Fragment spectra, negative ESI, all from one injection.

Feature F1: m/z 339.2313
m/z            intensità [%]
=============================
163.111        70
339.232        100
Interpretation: [M-H]- of C23H32O2; best candidate, uncertain: 2,2`-Methylenebis(6-tert-butyl-p-cresol), Cc1cc(Cc2cc(C)cc(C(C)(C)C)c2O)c(O)c(C(C)(C)C)c1. Likely class: Benzene and substituted derivatives. Confidence 0.51. RT 158 s. Energy setting: 30.
Fragment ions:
  163.111: C11H15O- loss of C12H16O
  339.232: C23H31O2- (precursor)
Candidates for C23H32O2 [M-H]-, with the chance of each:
  2,2`-Methylenebis(6-tert-butyl-p-cresol), Cc1cc(Cc2cc(C)cc(C(C)(C)C)c2O)c(O)c(C(C)(C)C)c1: 0.51
  Cc1cc(O)c(C(C)(C)C)cc1Cc1cc(C(C)(C)C)c(O)cc1C: 0.03
  other: 0.46

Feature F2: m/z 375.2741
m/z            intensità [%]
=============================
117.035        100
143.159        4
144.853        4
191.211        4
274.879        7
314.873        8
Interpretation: Tentative composition C20H39O6-. A better scan would help confirm this. Confidence 0.77. RT 159 s. Energy setting: 30.
Fragment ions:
  117.035: C8H5O-

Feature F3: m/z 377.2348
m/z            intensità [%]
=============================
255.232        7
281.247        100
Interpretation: Tentative composition C19H37O5S-. A better scan would help confirm this. Confidence 0.77. RT 159 s. Energy setting: 30.
Fragment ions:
  255.232: C16H31O2- loss of C3H6O3S
  281.247: C18H33O2- loss of CH4O3S
Candidates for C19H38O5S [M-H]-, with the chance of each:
  1-methoxy-1-oxooctadecane-2-sulfonic acid, CCCCCCCCCCCCCCCCC(C(=O)OC)S(=O)(=O)O: 0.15
  18-methoxy-18-oxooctadecane-9-sulfonic acid, CCCCCCCCC(CCCCCCCCC(=O)OC)S(=O)(=O)O: 0.04
  other: 0.81

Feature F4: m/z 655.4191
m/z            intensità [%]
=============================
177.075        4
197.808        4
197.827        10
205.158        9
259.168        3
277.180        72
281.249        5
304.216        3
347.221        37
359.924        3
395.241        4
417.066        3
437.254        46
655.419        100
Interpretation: [M-H]- of C39H60O8; best candidate, uncertain: CC(C)(C)c1cc(CCC(=O)OCC(CO)(CO)COC(=O)CCc2cc(C(C)(C)C)c(O)c(C(C)(C)C)c2)cc(C(C)(C)C)c1O. Likely class: Benzene and substituted derivatives. Confidence 0.63. RT 160 s. Energy setting: 30.
Fragment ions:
  177.075: C7H13O5-
  205.158: C14H21O-
  259.168: C17H23O2-
  277.180: C17H25O3-
  347.221: C21H31O4-
  395.241: C22H35O6-
  437.254: C24H37O7-
  655.419: C39H59O8- (precursor)
Candidates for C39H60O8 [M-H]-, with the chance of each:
  CC(C)(C)c1cc(CCC(=O)OCC(CO)(CO)COC(=O)CCc2cc(C(C)(C)C)c(O)c(C(C)(C)C)c2)cc(C(C)(C)C)c1O: 0.63
  other: 0.37

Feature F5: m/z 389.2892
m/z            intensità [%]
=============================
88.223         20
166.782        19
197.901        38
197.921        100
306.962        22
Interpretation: Tentative composition C21H41O6-. A better scan would help confirm this. Much of the strong signal is not assigned to this ion. RT 160 s. Energy setting: 30.

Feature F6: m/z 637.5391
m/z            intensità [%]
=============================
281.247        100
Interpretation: Ion formula C39H73O6-; adduct and structure open. A better scan would help confirm this. Confidence 0.95. RT 160 s. Energy setting: 30.
Fragment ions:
  281.247: C18H33O2-

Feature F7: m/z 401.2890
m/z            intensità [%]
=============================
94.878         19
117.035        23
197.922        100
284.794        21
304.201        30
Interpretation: Tentative composition C22H41O6-. Much of the strong signal is not assigned to this ion. RT 162 s. Energy setting: 30.

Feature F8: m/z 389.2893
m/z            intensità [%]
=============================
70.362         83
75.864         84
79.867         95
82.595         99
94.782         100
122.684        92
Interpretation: Tentative composition C21H41O6-. A better scan would help confirm this. Much of the strong signal is not assigned to this ion. RT 162 s. Energy setting: 30.

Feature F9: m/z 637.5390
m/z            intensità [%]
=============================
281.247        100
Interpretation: Ion formula C39H73O6-; adduct and structure open. A better scan would help confirm this. Confidence 0.95. RT 163 s. Energy setting: 30.
Fragment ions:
  281.247: C18H33O2-

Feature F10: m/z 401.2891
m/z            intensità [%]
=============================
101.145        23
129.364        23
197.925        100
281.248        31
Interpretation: Ion formula C22H41O6-; adduct and structure open. A better scan would help confirm this. Much of the strong signal is not assigned to this ion. RT 165 s. Energy setting: 30.

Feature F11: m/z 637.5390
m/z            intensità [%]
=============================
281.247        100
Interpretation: Ion formula C39H73O6-; adduct and structure open. A better scan would help confirm this. Confidence 0.95. RT 165 s. Energy setting: 30.
Fragment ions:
  281.247: C18H33O2-

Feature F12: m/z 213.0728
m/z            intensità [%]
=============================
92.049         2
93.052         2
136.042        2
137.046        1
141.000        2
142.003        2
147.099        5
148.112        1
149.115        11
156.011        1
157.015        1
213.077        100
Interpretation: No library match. Formula: undetermined. The spectrum may be mixed. RT 165 s. Energy setting: 30.

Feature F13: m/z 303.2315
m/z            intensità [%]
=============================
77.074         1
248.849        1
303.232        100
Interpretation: Tentative composition C20H31O2-. Possibly formed in the source. RT 165 s. Energy setting: 30.

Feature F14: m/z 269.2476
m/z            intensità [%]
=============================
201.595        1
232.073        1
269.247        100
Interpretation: Tentative composition C17H33O2-. A better scan would help confirm this. RT 166 s. Energy setting: 30.

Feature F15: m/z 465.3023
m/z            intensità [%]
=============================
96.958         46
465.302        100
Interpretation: Ion formula C27H45O4S-; adduct and structure open. RT 167 s. Energy setting: 30.

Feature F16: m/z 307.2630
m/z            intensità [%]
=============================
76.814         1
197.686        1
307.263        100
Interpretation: Tentative composition C20H35O2-. A better scan would help confirm this. RT 169 s. Energy setting: 30.

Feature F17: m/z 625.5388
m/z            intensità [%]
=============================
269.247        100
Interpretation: Tentative composition C38H73O6-. A better scan would help confirm this. Confidence 0.79. RT 169 s. Energy setting: 30.
Fragment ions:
  269.247: C17H33O2-

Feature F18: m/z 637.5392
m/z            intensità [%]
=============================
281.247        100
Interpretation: Ion formula C39H73O6-; adduct and structure open. A better scan would help confirm this. Confidence 0.96. RT 171 s. Energy setting: 30.
Fragment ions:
  281.247: C18H33O2-

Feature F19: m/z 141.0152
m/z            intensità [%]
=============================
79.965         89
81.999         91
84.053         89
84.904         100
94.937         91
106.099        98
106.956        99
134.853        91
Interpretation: Reads as inorganic or metal-containing ion. Confidence 0.65. RT 172 s. Energy setting: 30.

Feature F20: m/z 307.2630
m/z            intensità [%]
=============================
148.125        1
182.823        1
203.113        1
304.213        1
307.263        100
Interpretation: Tentative composition C20H35O2-. RT 173 s. Energy setting: 30.

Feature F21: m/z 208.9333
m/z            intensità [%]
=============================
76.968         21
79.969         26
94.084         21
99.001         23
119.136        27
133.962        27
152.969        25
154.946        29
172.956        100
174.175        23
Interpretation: Reads as inorganic or metal-containing ion. Confidence 0.65. RT 174 s. Energy setting: 30.

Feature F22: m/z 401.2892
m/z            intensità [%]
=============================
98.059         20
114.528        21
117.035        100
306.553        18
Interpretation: Ion formula C22H41O6-; adduct and structure open. A better scan would help confirm this. RT 174 s. Energy setting: 30.

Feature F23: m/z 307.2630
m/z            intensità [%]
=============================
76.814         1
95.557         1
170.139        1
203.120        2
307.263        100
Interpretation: Tentative composition C20H35O2-. A better scan would help confirm this. RT 175 s. Energy setting: 30.

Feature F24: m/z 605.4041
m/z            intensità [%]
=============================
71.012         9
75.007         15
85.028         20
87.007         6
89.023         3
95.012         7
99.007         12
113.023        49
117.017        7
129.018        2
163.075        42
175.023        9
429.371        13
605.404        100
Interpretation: Ion formula C35H57O8-; adduct and structure open. A better scan would help confirm this. RT 177 s. Energy setting: 30.

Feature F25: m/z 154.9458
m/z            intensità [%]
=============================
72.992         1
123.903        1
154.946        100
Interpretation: Tentative composition C7HCl2-. Possibly formed in the source. RT 178 s. Energy setting: 30.

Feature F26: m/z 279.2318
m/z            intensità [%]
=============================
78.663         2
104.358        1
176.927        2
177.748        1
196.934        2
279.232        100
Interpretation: Tentative composition C18H31O2-. A better scan would help confirm this. RT 178 s. Energy setting: 30.

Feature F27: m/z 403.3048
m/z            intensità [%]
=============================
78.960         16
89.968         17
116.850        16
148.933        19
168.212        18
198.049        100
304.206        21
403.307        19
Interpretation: Tentative composition C22H43O6-. A better scan would help confirm this. RT 178 s. Energy setting: 30.

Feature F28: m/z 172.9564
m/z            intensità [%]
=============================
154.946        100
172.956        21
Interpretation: Tentative composition C7H3Cl2O-. Possibly formed in the source. Confidence 0.83. RT 179 s. Energy setting: 30.

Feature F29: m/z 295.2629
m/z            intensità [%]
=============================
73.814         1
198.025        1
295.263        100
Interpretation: Tentative composition C19H35O2-. A better scan would help confirm this. RT 182 s. Energy setting: 30.

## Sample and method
Organism or sample type: Homo sapiens
MS platform: Thermo Q Exactive Plus Orbitrap
Preparation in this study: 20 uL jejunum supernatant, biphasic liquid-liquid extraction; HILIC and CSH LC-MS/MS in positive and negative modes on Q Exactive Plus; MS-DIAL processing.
Method: CSH, negative mode
Material: jejunum lumen supernatant
Time: time point 10
Sample: factor: Time point 10
Dataset: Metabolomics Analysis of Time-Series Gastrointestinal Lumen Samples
